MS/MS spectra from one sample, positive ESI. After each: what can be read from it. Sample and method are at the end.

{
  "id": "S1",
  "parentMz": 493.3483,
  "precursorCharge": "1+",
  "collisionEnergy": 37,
  "peakList": [[127.110, 999, "C8H15O+"], [164.928, 232], [143.080, 191], [266.102, 190], [109.100, 189, "C8H13+"], [135.009, 117], [128.114, 113], [169.096, 93], [198.122, 85], [125.105, 82], [327.252, 81, "C19H35O4+"], [127.086, 77], [100.074, 72], [368.812, 70], [325.169, 70], [110.103, 70], [155.079, 66], [307.165, 63]]
}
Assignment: Tentative composition C27H50NaO6+. This ion alone may not settle the call. Retention 1003 s.

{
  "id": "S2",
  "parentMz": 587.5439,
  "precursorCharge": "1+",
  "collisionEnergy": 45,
  "peakList": [[310.307, 999, "C20H40NO+"], [164.928, 452], [311.312, 225], [587.543, 225, "C36H72N2NaO2+ precursor"], [282.277, 204, "C18H36NO+"], [309.323, 126, "C20H41N2+"], [127.085, 95, "C6H11N2O+"], [142.947, 87], [288.857, 75], [143.081, 75, "C6H11N2O2+"], [238.108, 69], [198.122, 68], [266.104, 62], [266.876, 62], [114.089, 56], [141.100, 55, "C7H13N2O+"], [186.908, 53], [180.901, 52]]
}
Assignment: [M+Na]+ of C36H72N2O2; a weak lead is N-[2-(hexadecanoylamino)ethyl]octadecanamide, CCCCCCCCCCCCCCCCCC(=O)NCCNC(=O)CCCCCCCCCCCCCCC or something close to it. This ion alone may not settle the call. Retention 1023 s.

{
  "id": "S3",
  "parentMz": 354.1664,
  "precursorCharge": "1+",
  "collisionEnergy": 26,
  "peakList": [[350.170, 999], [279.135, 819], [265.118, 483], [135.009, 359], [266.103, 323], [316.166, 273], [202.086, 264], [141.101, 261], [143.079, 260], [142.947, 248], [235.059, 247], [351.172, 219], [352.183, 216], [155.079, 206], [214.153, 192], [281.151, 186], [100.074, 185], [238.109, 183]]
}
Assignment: Neutral losses: C2H5NO2 to 279.135. Retention 1025 s.

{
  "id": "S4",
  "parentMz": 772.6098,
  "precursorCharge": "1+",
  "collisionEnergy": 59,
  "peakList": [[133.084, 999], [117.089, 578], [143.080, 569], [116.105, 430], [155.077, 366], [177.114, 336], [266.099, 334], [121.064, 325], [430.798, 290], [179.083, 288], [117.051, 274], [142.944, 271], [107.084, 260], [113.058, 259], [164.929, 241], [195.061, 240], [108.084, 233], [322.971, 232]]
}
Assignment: Tentative composition C40H86NO12+. The call may need more than this one scan. Much of the strong signal is not assigned to this ion. Retention 997 s.

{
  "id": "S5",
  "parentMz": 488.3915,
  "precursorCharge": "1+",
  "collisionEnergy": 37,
  "peakList": [[127.110, 999, "C8H15O+"], [164.928, 322], [109.100, 319, "C8H13+"], [266.102, 240], [327.251, 193, "C19H35O4+"], [155.079, 167], [143.081, 158], [115.085, 129], [238.109, 120], [135.008, 117], [141.101, 114], [128.114, 108], [198.123, 106], [169.095, 101], [127.085, 98], [202.087, 92], [321.144, 89], [100.074, 87]]
}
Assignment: Tentative composition C27H54NO6+. Retention 1003 s.

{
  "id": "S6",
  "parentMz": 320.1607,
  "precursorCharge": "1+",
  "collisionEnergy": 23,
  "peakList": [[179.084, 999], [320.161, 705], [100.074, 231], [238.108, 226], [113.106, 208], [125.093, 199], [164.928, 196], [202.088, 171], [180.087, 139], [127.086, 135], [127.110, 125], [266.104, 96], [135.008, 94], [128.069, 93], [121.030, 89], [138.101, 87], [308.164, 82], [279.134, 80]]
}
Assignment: By mass alone: 138.101 C7H12N3+, 127.086 C6H11N2O+, 113.106 C6H13N2+. Formula candidates: C13H26N3O4S+, score 0.09. Retention 1009 s.

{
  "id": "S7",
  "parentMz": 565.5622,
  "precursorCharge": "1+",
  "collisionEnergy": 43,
  "peakList": [[282.277, 999, "C18H36NO+"], [310.308, 882, "C20H40NO+"], [311.311, 237], [283.280, 180], [164.928, 108], [559.510, 101], [309.324, 89, "C20H41N2+"], [266.103, 81], [281.292, 66, "C18H37N2+"], [113.106, 66, "C6H13N2+"], [143.079, 59], [238.108, 40], [288.858, 38], [109.101, 37], [155.079, 36], [142.945, 36], [126.077, 36]]
}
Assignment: [M+H]+ of C36H72N2O2; a weak lead is N-[2-(hexadecanoylamino)ethyl]octadecanamide, CCCCCCCCCCCCCCCCCC(=O)NCCNC(=O)CCCCCCCCCCCCCCC or something close to it. Retention 1016 s.
Chance of each structure for C36H72N2O2 [M+H]+: N-[2-(hexadecanoylamino)ethyl]octadecanamide, CCCCCCCCCCCCCCCCCC(=O)NCCNC(=O)CCCCCCCCCCCCCCC, p=63%; something else, p=37%

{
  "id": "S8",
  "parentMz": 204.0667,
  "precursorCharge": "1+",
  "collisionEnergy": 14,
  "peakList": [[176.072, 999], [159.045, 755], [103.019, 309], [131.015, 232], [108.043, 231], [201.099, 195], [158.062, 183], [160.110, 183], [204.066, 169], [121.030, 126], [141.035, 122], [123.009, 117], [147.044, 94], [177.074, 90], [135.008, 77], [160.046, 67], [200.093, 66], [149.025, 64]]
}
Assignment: Neutral losses: CO to 176.072, CH3NO to 159.045, CH2O2 to 158.062. Formula candidates: C8H14NO3S+, score 0.65. If C8H14NO3S+: assigned ions: 176.072 C7H14NO2S+, 159.045 C7H11O2S+, 158.062 C7H12NOS+, 149.025 C5H9O3S+, 131.015 C5H7O2S+, 123.009 C3H7O3S+, 121.030 C4H9O2S+, 108.043 C6H6NO+, 103.019 C4H7OS+. Retention 1009 s.

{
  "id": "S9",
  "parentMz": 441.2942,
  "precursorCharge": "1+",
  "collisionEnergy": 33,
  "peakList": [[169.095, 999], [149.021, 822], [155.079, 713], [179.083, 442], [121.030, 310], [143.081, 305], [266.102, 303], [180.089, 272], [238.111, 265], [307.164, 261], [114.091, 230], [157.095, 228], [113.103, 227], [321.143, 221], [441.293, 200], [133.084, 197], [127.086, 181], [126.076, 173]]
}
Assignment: Tentative composition C26H42NaO4+. This ion alone may not settle the call. Much of the strong signal is not assigned to this ion. Retention 1000 s.

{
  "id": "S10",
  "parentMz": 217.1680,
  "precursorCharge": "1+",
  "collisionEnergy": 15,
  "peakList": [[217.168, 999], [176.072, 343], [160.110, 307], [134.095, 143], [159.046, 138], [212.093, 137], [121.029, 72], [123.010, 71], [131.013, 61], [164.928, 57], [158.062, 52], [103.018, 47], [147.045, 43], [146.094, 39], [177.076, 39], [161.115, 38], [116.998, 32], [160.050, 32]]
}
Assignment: By mass alone: 160.110 C11H14N+, 134.095 C9H12N+. Retention 1017 s.

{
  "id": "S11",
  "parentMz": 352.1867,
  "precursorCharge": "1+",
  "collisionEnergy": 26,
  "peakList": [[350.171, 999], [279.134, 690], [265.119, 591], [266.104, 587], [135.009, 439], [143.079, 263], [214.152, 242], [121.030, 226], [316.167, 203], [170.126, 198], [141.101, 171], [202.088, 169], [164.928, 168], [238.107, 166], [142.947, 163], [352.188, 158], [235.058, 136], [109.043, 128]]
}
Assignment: Neutral losses: 2 H2O to 316.167. By mass alone: 143.079 C6H11N2O2+, 141.101 C7H13N2O+. Retention 1026 s.

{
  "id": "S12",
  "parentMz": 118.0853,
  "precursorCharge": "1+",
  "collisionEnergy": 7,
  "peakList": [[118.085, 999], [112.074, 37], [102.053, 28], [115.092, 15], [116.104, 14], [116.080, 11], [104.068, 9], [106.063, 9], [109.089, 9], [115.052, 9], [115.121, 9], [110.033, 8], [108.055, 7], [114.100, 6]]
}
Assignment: Tentative composition C5H12NO2+. Retention 1003 s.

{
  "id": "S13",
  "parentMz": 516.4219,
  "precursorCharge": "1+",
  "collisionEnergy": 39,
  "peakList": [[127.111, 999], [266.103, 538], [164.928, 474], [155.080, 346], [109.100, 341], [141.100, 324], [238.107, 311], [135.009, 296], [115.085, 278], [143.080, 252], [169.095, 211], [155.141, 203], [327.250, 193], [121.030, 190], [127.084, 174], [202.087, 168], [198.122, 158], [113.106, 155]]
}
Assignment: By mass alone: 143.080 C6H11N2O2+, 127.111 C8H15O+, 115.085 C5H11N2O+, 113.106 C6H13N2+, 109.100 C8H13+. Retention 1008 s.

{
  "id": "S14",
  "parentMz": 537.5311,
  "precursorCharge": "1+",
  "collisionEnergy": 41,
  "peakList": [[282.277, 999, "C18H36NO+"], [283.280, 221], [281.292, 97, "C18H37N2+"], [155.080, 38], [143.080, 32]]
}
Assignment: [M+H]+ of C34H68N2O2; a weak lead is N-[2-(hexadecanoylamino)ethyl]hexadecanamide, CCCCCCCCCCCCCCCC(=O)NCCNC(=O)CCCCCCCCCCCCCCC or something close to it. Class: Fatty Acyls. Retention 1013 s.
Chance of each structure for C34H68N2O2 [M+H]+: N-[2-(hexadecanoylamino)ethyl]hexadecanamide, CCCCCCCCCCCCCCCC(=O)NCCNC(=O)CCCCCCCCCCCCCCC, p=64%; 2-hexyl-N-[2-(2-hexyldecanoylamino)ethyl]decanamide, CCCCCCCCC(CCCCCC)C(=O)NCCNC(=O)C(CCCCCC)CCCCCCCC, p=3%; something else, p=33%

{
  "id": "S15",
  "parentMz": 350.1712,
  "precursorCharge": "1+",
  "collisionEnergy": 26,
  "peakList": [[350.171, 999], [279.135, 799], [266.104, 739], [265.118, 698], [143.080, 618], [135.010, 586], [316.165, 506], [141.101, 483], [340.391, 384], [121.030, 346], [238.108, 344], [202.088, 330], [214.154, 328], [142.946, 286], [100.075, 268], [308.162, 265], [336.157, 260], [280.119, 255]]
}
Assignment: Neutral losses: C2H2O to 308.162. By mass alone: 143.080 C6H11N2O2+. Formula candidates: C14H28N3O5S+, score 0.11. Retention 1004 s.

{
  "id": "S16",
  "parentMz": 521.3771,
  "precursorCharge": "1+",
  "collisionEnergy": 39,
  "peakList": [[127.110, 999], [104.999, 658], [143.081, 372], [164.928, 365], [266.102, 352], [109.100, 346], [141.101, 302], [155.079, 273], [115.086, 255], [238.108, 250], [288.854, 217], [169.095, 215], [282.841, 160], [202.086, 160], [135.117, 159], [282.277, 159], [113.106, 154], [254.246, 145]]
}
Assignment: Tentative composition C29H54NaO6+. The call may need more than this one scan. Much of the strong signal is not assigned to this ion. Retention 1008 s.

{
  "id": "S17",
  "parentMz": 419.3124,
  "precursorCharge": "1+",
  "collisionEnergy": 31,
  "peakList": [[149.021, 999, "C8H5O3+"], [266.104, 199], [415.142, 171], [150.025, 156], [155.080, 113], [135.009, 113], [209.080, 99, "C11H13O4+"], [100.074, 99], [115.086, 95], [108.043, 93], [113.105, 89], [143.080, 85], [238.107, 76], [119.083, 74], [416.145, 73], [121.030, 64], [127.083, 59], [202.086, 57]]
}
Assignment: Tentative composition C26H43O4+. Class: Benzene and substituted derivatives. Retention 1003 s.

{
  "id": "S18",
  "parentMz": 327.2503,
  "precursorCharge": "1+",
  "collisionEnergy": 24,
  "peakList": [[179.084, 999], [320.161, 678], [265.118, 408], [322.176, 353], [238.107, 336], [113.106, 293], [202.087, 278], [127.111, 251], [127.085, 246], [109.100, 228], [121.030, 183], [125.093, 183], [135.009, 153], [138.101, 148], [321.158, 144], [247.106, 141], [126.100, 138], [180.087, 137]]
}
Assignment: By mass alone: 138.101 C7H12N3+, 113.106 C6H13N2+, 109.100 C8H13+. Retention 1005 s.

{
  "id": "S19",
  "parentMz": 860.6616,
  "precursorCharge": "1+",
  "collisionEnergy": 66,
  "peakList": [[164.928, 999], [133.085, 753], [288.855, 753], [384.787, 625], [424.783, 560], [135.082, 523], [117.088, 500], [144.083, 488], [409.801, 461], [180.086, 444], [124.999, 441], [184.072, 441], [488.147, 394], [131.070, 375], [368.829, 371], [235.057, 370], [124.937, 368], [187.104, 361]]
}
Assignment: By mass alone: 131.070 C6H11O3+. Retention 996 s.

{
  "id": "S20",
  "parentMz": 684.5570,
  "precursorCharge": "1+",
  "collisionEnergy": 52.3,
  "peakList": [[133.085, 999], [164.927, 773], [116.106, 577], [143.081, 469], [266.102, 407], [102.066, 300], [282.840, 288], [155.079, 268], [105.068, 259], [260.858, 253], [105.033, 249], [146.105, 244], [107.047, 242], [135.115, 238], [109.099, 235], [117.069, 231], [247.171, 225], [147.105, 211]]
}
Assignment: Tentative composition C36H78NO10+. The call may need more than this one scan. Much of the strong signal is not assigned to this ion. Retention 1000 s.

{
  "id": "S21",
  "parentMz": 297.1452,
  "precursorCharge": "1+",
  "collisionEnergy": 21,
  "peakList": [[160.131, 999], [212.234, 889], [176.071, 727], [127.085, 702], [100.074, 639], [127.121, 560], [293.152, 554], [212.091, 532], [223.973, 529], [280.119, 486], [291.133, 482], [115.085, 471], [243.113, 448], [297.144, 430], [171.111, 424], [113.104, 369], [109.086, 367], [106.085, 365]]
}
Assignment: Neutral losses: NH3 to 280.119, 3 H2O to 243.113. By mass alone: 127.121 C7H15N2+, 115.085 C5H11N2O+, 106.085 C4H12NO2+. Retention 1001 s.

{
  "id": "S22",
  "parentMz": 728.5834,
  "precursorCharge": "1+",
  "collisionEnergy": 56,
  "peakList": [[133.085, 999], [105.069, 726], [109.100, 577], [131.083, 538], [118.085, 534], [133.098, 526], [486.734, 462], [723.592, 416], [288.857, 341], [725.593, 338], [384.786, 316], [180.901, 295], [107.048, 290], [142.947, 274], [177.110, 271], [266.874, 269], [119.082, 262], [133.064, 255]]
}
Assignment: By mass alone: 118.085 C5H12NO2+, 109.100 C8H13+, 105.069 C8H9+. Retention 1000 s.

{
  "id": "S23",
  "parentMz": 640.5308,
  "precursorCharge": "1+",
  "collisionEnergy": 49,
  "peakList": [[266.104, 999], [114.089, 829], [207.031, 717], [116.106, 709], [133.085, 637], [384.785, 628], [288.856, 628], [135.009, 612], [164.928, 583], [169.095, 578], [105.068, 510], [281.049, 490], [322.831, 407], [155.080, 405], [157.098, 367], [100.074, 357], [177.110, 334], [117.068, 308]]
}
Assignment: By mass alone: 133.085 C6H13O3+, 105.068 C8H9+. Possible markers: 133.085 (polyethylene glycol unit). Retention 1004 s.

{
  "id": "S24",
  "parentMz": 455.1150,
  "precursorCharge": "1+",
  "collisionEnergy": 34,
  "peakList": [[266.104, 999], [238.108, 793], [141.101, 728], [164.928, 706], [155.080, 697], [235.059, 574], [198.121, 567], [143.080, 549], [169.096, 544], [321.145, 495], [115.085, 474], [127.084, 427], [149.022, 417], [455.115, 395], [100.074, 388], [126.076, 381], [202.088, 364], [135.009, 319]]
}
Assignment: By mass alone: 143.080 C6H11N2O2+, 141.101 C7H13N2O+, 115.085 C5H11N2O+. Formula candidates: C13H23N6O10S+, score 0.10. Retention 1025 s.

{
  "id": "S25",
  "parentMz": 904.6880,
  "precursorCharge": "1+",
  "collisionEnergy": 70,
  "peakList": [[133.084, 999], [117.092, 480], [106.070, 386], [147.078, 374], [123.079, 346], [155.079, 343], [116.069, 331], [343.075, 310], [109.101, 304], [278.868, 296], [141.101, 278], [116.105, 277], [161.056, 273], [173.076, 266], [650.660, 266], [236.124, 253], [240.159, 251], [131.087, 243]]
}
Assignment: By mass alone: 116.069 C5H10NO2+, 109.101 C8H13+. Retention 997 s.

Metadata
Organism or sample type: Homo sapiens
MS platform: Agilent 6550 QTOF
Clinical group: unexplained infertility
Material: follicular fluid
Method: HILIC positive mode
Sample: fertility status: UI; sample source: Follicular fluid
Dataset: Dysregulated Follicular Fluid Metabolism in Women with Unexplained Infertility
